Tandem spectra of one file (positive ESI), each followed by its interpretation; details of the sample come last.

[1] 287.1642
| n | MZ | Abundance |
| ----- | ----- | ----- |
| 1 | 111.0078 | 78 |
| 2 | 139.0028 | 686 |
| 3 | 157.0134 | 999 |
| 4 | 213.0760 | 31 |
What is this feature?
Ion formula probably C18H23O3+. A better scan would help confirm this. Some main peaks are unassigned, so the spectrum may be mixed. Retention time: 9.2 min.

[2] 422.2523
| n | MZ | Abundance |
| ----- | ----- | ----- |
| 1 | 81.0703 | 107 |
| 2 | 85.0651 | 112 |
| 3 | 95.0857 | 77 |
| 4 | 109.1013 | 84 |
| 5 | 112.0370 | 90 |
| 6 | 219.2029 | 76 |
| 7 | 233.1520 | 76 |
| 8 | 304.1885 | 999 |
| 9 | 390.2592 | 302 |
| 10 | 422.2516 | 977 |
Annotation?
By mass alone: 109.1013 C8H13+, 95.0857 C7H11+, 85.0651 C5H9O+, 81.0703 C6H9+. Retention time: 9.3 min.

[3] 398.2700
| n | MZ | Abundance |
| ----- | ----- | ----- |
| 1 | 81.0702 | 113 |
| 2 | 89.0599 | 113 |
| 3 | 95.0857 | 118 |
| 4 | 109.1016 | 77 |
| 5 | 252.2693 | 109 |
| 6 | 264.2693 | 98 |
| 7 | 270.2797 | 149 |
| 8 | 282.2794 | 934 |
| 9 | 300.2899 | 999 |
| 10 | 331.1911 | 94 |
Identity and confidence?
By mass alone: 109.1016 C8H13+, 95.0857 C7H11+, 89.0599 C4H9O2+, 81.0702 C6H9+. Retention time: 9.3 min.

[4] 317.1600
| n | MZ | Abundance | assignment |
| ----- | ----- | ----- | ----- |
| 1 | 125.0236 | 139 | C6H5O3+ |
| 2 | 129.0184 | 748 | C5H5O4+ |
| 3 | 143.0342 | 394 | C6H7O4+ |
| 4 | 153.0186 | 261 | C7H5O4+ |
| 5 | 183.0658 | 191 | C9H11O4+ |
| 6 | 185.0812 | 366 | C9H13O4+ |
| 7 | 211.0242 | 999 |  |
| 8 | 239.1064 | 129 |  |
| 9 | 271.2058 | 133 |  |
| 10 | 299.2003 | 147 |  |
What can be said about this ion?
Ion formula probably C15H25O7+. The call may need more than this one scan. Estimated probability 0.68. Retention time: 9.4 min.

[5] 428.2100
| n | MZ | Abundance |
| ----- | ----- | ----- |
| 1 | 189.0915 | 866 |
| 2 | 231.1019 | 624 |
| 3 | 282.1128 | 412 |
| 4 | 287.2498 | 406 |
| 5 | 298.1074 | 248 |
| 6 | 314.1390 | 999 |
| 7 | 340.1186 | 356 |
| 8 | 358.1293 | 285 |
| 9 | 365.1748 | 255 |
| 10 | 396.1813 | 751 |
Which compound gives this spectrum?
No annotation. Retention time: 9.5 min.

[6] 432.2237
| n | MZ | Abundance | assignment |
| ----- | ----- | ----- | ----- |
| 1 | 91.0544 | 89 | C7H7+ |
| 2 | 99.0442 | 119 | C5H7O2+ |
| 3 | 105.0701 | 207 | C8H9+ |
| 4 | 119.0494 | 365 | C8H7O+ |
| 5 | 133.0650 | 999 | C9H9O+ |
| 6 | 151.0757 | 49 | C9H11O2+ |
| 7 | 161.0601 | 433 | C10H9O2+ |
| 8 | 165.0914 | 150 | C10H13O2+ |
| 9 | 193.0863 | 752 | C11H13O3+ |
| 10 | 225.1127 | 141 | C12H17O4+ |
What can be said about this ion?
Composition C20H34NO9+; not identified further. A better scan would help confirm this. Estimated probability 0.93. Retention time: 9.6 min.

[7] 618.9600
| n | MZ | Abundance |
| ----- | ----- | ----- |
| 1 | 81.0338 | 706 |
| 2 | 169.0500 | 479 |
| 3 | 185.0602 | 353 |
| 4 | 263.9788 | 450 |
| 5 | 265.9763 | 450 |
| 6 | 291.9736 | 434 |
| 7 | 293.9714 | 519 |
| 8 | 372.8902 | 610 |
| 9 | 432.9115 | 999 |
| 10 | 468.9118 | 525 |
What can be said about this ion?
By mass alone: 81.0338 C5H5O+. Retention time: 9.6 min.

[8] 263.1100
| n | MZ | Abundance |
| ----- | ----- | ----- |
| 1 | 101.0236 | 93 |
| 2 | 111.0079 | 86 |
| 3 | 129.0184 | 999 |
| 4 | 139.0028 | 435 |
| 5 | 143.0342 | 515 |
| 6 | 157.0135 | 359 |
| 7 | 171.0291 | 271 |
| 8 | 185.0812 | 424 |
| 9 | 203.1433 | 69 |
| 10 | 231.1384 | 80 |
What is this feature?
No confident match or formula. Retention time: 9.7 min.

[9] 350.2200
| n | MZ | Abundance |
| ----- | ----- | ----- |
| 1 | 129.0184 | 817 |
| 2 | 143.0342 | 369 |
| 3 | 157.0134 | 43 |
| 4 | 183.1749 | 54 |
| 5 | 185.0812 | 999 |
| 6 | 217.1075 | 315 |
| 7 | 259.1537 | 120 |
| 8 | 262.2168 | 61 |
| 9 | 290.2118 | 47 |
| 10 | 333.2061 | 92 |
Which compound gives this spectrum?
By mass alone: 143.0342 C6H7O4+, 129.0184 C5H5O4+. Retention time: 9.8 min.

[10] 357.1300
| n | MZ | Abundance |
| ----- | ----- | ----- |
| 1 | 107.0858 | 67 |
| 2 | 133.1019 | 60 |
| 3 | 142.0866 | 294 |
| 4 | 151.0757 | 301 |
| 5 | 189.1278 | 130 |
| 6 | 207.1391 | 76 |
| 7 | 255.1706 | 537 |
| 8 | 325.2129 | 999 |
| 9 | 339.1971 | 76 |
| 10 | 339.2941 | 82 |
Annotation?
Ion formula probably C15H26KO7+. Another ion of the same compound would help confirm this. Some main peaks are unassigned, so the spectrum may be mixed. Retention time: 9.8 min.

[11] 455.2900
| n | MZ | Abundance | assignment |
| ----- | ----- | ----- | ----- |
| 1 | 104.1072 | 150 | C5H14NO+ |
| 2 | 105.1106 | 85 |  |
| 3 | 162.0553 | 999 | C9H8NO2+ |
| 4 | 188.1073 | 78 | C12H14NO+ |
| 5 | 230.1181 | 337 | C14H16NO2+ |
| 6 | 294.1702 | 587 | C16H24NO4+ |
| 7 | 313.2650 | 79 | C21H33N2+ |
| 8 | 314.2683 | 263 |  |
| 9 | 369.1821 | 126 | C21H25N2O4+ |
| 10 | 423.1919 | 161 |  |
What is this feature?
Ion formula probably C27H39N2O4+. Estimated probability 0.57. Retention time: 9.8 min.

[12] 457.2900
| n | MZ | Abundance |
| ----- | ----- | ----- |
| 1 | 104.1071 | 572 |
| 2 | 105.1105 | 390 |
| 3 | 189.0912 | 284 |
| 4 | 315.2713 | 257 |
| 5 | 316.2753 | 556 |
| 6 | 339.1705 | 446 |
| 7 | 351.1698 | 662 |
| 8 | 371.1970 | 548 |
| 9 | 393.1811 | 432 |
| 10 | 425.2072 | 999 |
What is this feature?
By mass alone: 104.1071 C5H14NO+. Often a marker: 104.1071 (choline); isomers are possible. Retention time: 9.8 min.

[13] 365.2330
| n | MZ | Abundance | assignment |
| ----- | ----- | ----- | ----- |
| 1 | 129.0912 | 299 | C7H13O2+ |
| 2 | 131.0858 | 169 | C10H11+ |
| 3 | 143.0858 | 164 | C11H11+ |
| 4 | 199.1121 | 258 | C14H15O+ |
| 5 | 213.1277 | 163 |  |
| 6 | 269.1902 | 749 | C19H25O+ |
| 7 | 297.1851 | 532 | C20H25O2+ |
| 8 | 315.1957 | 999 | C20H27O3+ |
| 9 | 329.2114 | 164 | C21H29O3+ |
| 10 | 333.2060 | 306 | C20H29O4+ |
Best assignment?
C21H33O5+; most likely C21H32O5 as [M+H]+. No structure assigned. Estimated probability 0.83. Retention time: 10.0 min.

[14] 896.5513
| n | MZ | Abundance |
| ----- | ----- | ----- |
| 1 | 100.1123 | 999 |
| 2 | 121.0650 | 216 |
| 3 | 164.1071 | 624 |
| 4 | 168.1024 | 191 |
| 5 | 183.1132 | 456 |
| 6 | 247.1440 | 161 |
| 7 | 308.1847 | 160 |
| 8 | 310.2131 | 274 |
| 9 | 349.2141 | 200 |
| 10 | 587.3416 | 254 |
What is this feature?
By mass alone: 164.1071 C10H14NO+, 121.0650 C8H9O+, 100.1123 C6H14N+. Retention time: 10.1 min.

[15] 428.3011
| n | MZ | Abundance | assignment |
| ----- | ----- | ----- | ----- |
| 1 | 81.0701 | 143 | C6H9+ |
| 2 | 95.0856 | 281 | C7H11+ |
| 3 | 104.0707 | 964 | C4H10NO2+ |
| 4 | 109.1013 | 390 | C8H13+ |
| 5 | 121.1013 | 141 | C9H13+ |
| 6 | 123.1169 | 163 | C9H15+ |
| 7 | 165.1640 | 423 | C12H21+ |
| 8 | 175.1484 | 134 | C13H19+ |
| 9 | 193.1590 | 276 | C13H21O+ |
| 10 | 296.2220 | 999 | C17H30NO3+ |
Annotation?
C23H42NO6+; most likely C23H41NO6 as [M+H]+. No structure assigned. Class: Carboxylic acids and derivatives. Estimated probability 0.85. Retention time: 10.2 min.

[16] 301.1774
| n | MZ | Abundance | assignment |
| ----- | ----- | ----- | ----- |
| 1 | 81.0701 | 137 | C6H9+ |
| 2 | 95.0856 | 142 | C7H11+ |
| 3 | 109.1014 | 148 | C8H13+ |
| 4 | 119.0859 | 140 | C9H11+ |
| 5 | 139.0028 | 239 |  |
| 6 | 157.0134 | 168 |  |
| 7 | 171.0290 | 224 |  |
| 8 | 241.1585 | 135 | C17H21O+ |
| 9 | 283.2064 | 242 |  |
| 10 | 301.1777 | 999 | C17H26NaO3+ (precursor) |
What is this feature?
C17H26NaO3+; most likely C17H26O3 as [M+Na]+. No structure assigned. A better scan would help confirm this. Estimated probability 0.86. Retention time: 10.4 min.

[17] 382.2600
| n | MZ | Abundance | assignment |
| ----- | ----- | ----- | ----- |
| 1 | 90.0551 | 120 | C3H8NO2+ |
| 2 | 95.0857 | 268 | C7H11+ |
| 3 | 109.1014 | 358 | C8H13+ |
| 4 | 123.1170 | 146 | C9H15+ |
| 5 | 135.1170 | 100 | C10H15+ |
| 6 | 165.1641 | 398 | C12H21+ |
| 7 | 175.1485 | 121 | C13H19+ |
| 8 | 190.1077 | 876 | C8H16NO4+ |
| 9 | 193.1590 | 221 | C13H21O+ |
| 10 | 382.2644 | 999 |  |
Identity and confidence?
Ion formula probably C21H36NO5+. Estimated probability 0.57. Retention time: 10.4 min.

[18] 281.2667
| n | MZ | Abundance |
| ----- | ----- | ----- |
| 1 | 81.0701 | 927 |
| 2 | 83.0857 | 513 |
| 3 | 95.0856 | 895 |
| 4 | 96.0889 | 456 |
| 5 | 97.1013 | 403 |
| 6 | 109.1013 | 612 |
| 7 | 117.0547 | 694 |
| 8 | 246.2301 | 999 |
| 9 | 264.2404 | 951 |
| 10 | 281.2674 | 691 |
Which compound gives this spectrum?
Composition C18H34NO+; not identified further. The selected precursor is its M+1 isotope peak. Estimated probability 0.98. Retention time: 10.8 min.

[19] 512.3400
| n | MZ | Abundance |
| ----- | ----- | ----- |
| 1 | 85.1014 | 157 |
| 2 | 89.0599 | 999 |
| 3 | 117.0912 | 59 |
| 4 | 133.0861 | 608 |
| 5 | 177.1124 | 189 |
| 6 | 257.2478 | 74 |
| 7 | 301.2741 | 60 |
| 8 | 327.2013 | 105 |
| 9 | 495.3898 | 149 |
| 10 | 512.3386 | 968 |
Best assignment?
By mass alone: 133.0861 C6H13O3+, 117.0912 C6H13O2+, 89.0599 C4H9O2+, 85.1014 C6H13+. Often a marker: 133.0861 (polyethylene glycol unit), 89.0599 (polyethylene glycol unit); isomers are possible. Retention time: 10.9 min.

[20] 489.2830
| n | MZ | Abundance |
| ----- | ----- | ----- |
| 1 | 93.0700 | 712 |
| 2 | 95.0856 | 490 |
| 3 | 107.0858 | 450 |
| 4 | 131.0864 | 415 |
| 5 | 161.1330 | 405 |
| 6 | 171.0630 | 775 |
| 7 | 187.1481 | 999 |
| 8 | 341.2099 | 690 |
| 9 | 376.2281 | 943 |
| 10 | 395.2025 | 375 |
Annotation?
By mass alone: 161.1330 C12H17+, 131.0864 C10H11+, 107.0858 C8H11+, 95.0856 C7H11+, 93.0700 C7H9+. Retention time: 11.0 min.

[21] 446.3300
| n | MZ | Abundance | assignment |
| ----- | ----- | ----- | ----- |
| 1 | 81.0700 | 294 | C6H9+ |
| 2 | 83.0857 | 303 | C6H11+ |
| 3 | 95.0856 | 250 | C7H11+ |
| 4 | 104.0707 | 653 |  |
| 5 | 117.0547 | 244 | C5H9O3+ |
| 6 | 120.0480 | 999 |  |
| 7 | 302.2478 | 291 |  |
| 8 | 334.2735 | 535 | C21H36NO2+ |
| 9 | 382.2766 | 504 | C22H40NO2S+ |
| 10 | 414.3013 | 756 |  |
Which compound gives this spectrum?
Ion formula probably C24H48NO4S+. Estimated probability 0.79. Retention time: 11.3 min.

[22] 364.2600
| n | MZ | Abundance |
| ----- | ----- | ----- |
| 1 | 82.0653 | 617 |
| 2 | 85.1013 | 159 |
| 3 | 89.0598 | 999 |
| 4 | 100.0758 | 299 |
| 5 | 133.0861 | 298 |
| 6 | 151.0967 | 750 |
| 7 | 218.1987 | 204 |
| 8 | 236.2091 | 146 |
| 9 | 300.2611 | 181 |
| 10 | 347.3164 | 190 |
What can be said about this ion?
By mass alone: 151.0967 C6H15O4+, 133.0861 C6H13O3+, 100.0758 C5H10NO+, 89.0598 C4H9O2+, 85.1013 C6H13+, 82.0653 C5H8N+. Often a marker: 133.0861 (polyethylene glycol unit), 89.0598 (polyethylene glycol unit); isomers are possible. Retention time: 11.4 min.

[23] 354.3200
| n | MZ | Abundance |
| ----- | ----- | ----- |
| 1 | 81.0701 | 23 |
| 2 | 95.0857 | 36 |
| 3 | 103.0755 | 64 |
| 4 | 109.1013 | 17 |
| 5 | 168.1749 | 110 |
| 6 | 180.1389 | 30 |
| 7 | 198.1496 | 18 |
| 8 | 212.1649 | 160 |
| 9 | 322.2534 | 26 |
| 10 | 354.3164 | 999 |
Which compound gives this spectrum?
By mass alone: 168.1749 C11H22N+, 109.1013 C8H13+, 103.0755 C5H11O2+, 95.0857 C7H11+, 81.0701 C6H9+. Retention time: 12.2 min.

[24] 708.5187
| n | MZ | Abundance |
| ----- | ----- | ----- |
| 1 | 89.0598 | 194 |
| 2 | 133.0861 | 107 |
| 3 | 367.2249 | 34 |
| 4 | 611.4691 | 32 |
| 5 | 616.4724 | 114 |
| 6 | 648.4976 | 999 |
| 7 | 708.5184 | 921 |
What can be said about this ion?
Losses from the precursor: C2H4O2 to 648.4976. Tentative formulas, best first: C37H75NO9P+ (score 0.67, explains 81%). The first would be C37H74NO9P as [M+H]+. If C37H75NO9P+: fragments: 648.4976 C35H71NO7P+, 616.4724 C34H67NO6P+. Retention time: 12.9 min.

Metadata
Source given for the study: environmental samples
Mass spectrometer: Q Exactive
Extract: solid-phase extraction (PPL)
Setting: coral reef, Moorea
Material: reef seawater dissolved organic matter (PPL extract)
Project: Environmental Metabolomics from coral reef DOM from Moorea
